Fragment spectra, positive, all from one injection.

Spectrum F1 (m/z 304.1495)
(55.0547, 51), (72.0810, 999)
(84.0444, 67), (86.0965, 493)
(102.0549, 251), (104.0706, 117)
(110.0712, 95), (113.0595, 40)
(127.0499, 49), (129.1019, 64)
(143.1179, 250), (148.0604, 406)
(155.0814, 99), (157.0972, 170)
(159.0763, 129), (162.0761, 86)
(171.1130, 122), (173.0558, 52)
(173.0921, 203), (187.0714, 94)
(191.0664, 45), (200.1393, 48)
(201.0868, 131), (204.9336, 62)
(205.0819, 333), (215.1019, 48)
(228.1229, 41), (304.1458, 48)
[M+H]+ of C12H21N3O6; a weak lead is Val-Gly-Glu, CC(C)C(N)C(=O)NCC(=O)NC(CCC(=O)O)C(=O)O or something close to it. (p = 0.60). RT = 26 s.
Fragment ions: m/z 228.1229 C11H18NO4+ (CH4N2O2 lost); m/z 215.1019 C9H15N2O4+ (C3H7NO2 lost); m/z 205.0819 C7H13N2O5+ (C5H9NO lost); m/z 201.0868 C8H13N2O4+ (C4H9NO2 lost); m/z 200.1393 C9H18N3O2+ (C3H4O4 lost); m/z 191.0664 C6H11N2O5+ (C6H11NO lost); m/z 187.0714 C7H11N2O4+ (C5H11NO2 lost); m/z 173.0921 C7H13N2O3+ (C5H9NO3 lost); m/z 173.0558 C6H9N2O4+ (C6H13NO2 lost); m/z 171.1130 C8H15N2O2+ (C4H7NO4 lost); m/z 162.0761 C6H12NO4+ (C6H10N2O2 lost); m/z 159.0763 C6H11N2O3+ (C6H11NO3 lost); m/z 157.0972 C7H13N2O2+ (C5H9NO4 lost); m/z 155.0814 C7H11N2O2+ (C5H11NO4 lost); m/z 148.0604 C5H10NO4+ (C7H12N2O2 lost); m/z 143.1179 C7H15N2O+ (C5H7NO5 lost); m/z 129.1019 C6H13N2O+ (C6H9NO5 lost); m/z 127.0499 C5H7N2O2+ (C7H15NO4 lost); m/z 113.0595 C6H9O2+ (C6H13N3O4 lost); m/z 110.0712 C5H8N3+ (C7H14O6 lost); m/z 104.0706 C4H10NO2+; m/z 102.0549 C4H8NO2+; m/z 86.0965 C5H12N+; m/z 84.0444 C4H6NO+; m/z 72.0810 C4H10N+; m/z 55.0547 C4H7+
Possible structures for C12H21N3O6 [M+H]+ (probability): Val-Gly-Glu, CC(C)C(N)C(=O)NCC(=O)NC(CCC(=O)O)C(=O)O, p=0.60; Val-Glu-Gly, CC(C)C(N)C(=O)NC(CCC(=O)O)C(=O)NCC(=O)O, p=0.03; none of these, p=0.37

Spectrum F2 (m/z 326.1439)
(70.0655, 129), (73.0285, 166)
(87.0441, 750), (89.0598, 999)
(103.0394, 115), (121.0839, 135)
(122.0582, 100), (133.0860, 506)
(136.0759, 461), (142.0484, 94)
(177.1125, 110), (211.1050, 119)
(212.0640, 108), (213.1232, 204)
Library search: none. Ranked ion formulas (unconfirmed): C12H24NO9+, score 0.61. If C12H24NO9+: main product ions: 177.1125 C8H17O4+, 133.0860 C6H13O3+, 103.0394 C4H7O3+, 89.0598 C4H9O2+, 87.0441 C4H7O2+, 73.0285 C3H5O2+. RT = 34 s

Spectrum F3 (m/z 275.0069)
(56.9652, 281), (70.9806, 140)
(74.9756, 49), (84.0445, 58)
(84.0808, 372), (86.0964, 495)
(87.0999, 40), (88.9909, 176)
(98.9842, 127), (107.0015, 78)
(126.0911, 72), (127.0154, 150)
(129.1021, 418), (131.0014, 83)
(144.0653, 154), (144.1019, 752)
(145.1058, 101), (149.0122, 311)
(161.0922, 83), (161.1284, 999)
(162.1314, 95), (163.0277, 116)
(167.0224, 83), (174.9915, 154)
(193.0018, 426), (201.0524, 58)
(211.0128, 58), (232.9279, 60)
Likely inorganic or metal-containing ion. A better scan would help confirm this. (p = 0.74). RT = 28 s

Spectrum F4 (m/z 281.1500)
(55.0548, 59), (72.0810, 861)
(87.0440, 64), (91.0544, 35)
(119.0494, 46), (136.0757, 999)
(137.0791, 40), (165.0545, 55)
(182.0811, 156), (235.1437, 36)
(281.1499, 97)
[M+H]+ of C14H20N2O4; a weak lead is Val-Tyr, CC(C)C(N)C(=O)NC(Cc1ccc(O)cc1)C(=O)O or something close to it. Likely class: Carboxylic acids and derivatives. (p = 0.69). RT = 37 s.
Fragment ions: m/z 281.1499 C14H21N2O4+ (precursor); m/z 182.0811 C9H12NO3+ (C5H9NO lost); m/z 165.0545 C9H9O3+ (C5H12N2O lost); m/z 136.0757 C8H10NO+ (C6H11NO3 lost); m/z 119.0494 C8H7O+ (C6H14N2O3 lost); m/z 87.0440 C4H7O2+ (C10H14N2O2 lost); m/z 72.0810 C4H10N+; m/z 55.0548 C4H7+
Possible structures for C14H20N2O4 [M+H]+ (probability): Val-Tyr, CC(C)C(N)C(=O)NC(Cc1ccc(O)cc1)C(=O)O, p=0.22; Tyrosyl-Valine, CC(C)C(NC(=O)C(N)Cc1ccc(O)cc1)C(=O)O, p=0.05; none of these, p=0.73

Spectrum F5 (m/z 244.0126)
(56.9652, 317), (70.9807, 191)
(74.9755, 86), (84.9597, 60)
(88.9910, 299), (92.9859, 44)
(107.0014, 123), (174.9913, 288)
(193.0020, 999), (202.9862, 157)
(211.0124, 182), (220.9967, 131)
Likely calcium adduct ion: CaC7H10NO6+. (p = 0.69). RT = 27 s

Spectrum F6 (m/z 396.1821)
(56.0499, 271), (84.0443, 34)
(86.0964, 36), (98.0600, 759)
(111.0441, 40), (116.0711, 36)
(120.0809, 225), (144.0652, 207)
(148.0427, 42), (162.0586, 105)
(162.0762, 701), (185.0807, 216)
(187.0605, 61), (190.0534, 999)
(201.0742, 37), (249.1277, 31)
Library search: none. Ranked ion formulas (unconfirmed): C20H30NO5S+, score 0.43. Low-mass fragments fit 144.0652 C6H10NO3+, 120.0809 C8H10N+, 56.0499 C3H6N+. Commonly read as 120.0809 (phenylalanine immonium), though other structures fit. RT = 37 s

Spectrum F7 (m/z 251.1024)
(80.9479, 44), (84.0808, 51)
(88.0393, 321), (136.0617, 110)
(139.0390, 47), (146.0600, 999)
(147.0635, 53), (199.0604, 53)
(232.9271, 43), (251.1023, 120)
C12H15N2O4+; most likely C12H14N2O4 as [M+H]+. No structure assigned. (p = 0.76). RT = 39 s.
Fragment ions: m/z 251.1023 C12H15N2O4+ (precursor); m/z 146.0600 C9H8NO+ (C3H7NO3 lost); m/z 139.0390 C7H7O3+ (C5H8N2O lost); m/z 88.0393 C3H6NO2+ (C9H9NO2 lost); m/z 84.0808 C5H10N+ (C7H5NO4 lost)
Possible structures for C12H14N2O4 [M+H]+ (probability): COC(=O)C(N)CC1(O)C(=O)Nc2ccccc21 (in silico), p=0.10; none of these, p=0.90

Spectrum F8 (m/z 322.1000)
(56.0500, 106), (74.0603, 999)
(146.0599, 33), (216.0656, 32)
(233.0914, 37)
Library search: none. No confident formula. Low-mass fragments fit 74.0603 C3H8NO+, 56.0500 C3H6N+. RT = 47 s

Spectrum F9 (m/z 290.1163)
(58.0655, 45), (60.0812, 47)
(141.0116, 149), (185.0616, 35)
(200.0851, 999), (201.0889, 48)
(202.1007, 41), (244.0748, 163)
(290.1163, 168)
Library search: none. Ranked ion formulas (unconfirmed): C11H20N3O4S+, score 0.42. Neutral losses: C2H6O to 244.0748. RT = 24 s

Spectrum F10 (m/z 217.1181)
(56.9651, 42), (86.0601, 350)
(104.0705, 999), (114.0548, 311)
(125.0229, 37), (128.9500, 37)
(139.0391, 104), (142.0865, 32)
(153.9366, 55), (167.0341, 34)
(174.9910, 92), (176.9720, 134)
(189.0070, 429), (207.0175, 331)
C9H17N2O4+; most likely C9H16N2O4 as [M+H]+. No structure assigned. (p = 0.83). RT = 39 s.
Fragment ions: m/z 139.0391 C7H7O3+ (C2H10N2O lost); m/z 114.0548 C5H8NO2+ (C4H9NO2 lost); m/z 104.0705 C4H10NO2+ (C5H7NO2 lost); m/z 86.0601 C4H8NO+ (C5H9NO3 lost)
Possible structures for C9H16N2O4 [M+H]+ (probability): methyl (2S)-2-[[(2S)-2-acetamidopropanoyl]amino]propanoate, COC(=O)C(C)NC(=O)C(C)NC(C)=O, p=0.38; 4-(3-acetamidopropanoylamino)butanoic acid, CC(=O)NCCC(=O)NCCCC(=O)O (in silico), p=0.03; none of these, p=0.59

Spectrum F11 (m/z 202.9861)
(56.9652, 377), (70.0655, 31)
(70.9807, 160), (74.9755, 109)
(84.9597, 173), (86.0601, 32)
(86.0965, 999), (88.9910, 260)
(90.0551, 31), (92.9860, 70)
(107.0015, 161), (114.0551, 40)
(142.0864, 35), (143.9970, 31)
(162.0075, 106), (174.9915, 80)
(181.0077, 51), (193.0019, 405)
Likely calcium adduct ion: CaC5H7O6+. (p = 0.64). RT = 28 s

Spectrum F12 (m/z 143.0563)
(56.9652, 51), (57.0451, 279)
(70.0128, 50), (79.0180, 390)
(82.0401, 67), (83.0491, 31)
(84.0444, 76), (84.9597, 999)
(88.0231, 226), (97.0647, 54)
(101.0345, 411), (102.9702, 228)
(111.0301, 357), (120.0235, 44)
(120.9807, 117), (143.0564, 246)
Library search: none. No confident formula. Neutral losses: CH4O to 111.0301. Low-mass fragments fit 101.0345 C3H5N2O2+, 84.0444 C4H6NO+, 57.0451 C2H5N2+. RT = 29 s

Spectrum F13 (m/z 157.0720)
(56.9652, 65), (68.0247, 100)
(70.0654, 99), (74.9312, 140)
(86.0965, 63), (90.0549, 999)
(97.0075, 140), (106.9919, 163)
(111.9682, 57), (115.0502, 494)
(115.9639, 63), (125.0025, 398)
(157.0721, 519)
Tentative composition C5H9N4O2+. (p = 0.51). RT = 32 s.
Fragment ions: m/z 157.0721 C5H9N4O2+ (precursor); m/z 115.0502 C4H7N2O2+ (CH2N2 lost); m/z 90.0549 C3H8NO2+ (C2HN3 lost); m/z 70.0654 C4H8N+ (CHN3O2 lost)

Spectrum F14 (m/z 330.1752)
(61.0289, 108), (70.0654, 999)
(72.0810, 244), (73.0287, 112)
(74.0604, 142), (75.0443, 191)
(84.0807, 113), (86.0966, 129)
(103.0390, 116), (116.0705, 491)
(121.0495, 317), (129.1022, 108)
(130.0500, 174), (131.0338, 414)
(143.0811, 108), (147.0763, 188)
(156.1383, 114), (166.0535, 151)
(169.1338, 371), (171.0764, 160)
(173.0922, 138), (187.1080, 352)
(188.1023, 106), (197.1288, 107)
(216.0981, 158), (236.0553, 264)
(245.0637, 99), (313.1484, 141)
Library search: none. No confident formula. Neutral losses: NH3 to 313.1484. Low-mass fragments fit 147.0763 C5H11N2O3+, 143.0811 C6H11N2O2+, 130.0500 C5H8NO3+, 116.0705 C5H10NO2+, 103.0390 C4H7O3+, 86.0966 C5H12N+, 84.0807 C5H10N+, 75.0443 C3H7O2+, 74.0604 C3H8NO+, 73.0287 C3H5O2+, 72.0810 C4H10N+, 70.0654 C4H8N+, 61.0289 C2H5O2+. Commonly read as 70.0654 (proline immonium), though other structures fit. RT = 22 s

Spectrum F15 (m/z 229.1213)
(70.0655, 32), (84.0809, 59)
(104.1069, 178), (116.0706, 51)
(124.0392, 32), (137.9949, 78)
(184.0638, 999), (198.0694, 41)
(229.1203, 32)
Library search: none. No confident formula. Neutral losses: C2H7N to 184.0638. Low-mass fragments fit 104.1069 C5H14NO+, 84.0809 C5H10N+. Commonly read as 104.1069 (choline), though other structures fit. RT = 22 s

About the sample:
Source given for the study: environmental samples
Acquired on: Q Exactive
Preparation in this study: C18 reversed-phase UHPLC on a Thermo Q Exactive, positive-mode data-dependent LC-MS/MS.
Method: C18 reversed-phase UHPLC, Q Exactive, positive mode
Dataset: EMP 500 Metabolomics
Tags: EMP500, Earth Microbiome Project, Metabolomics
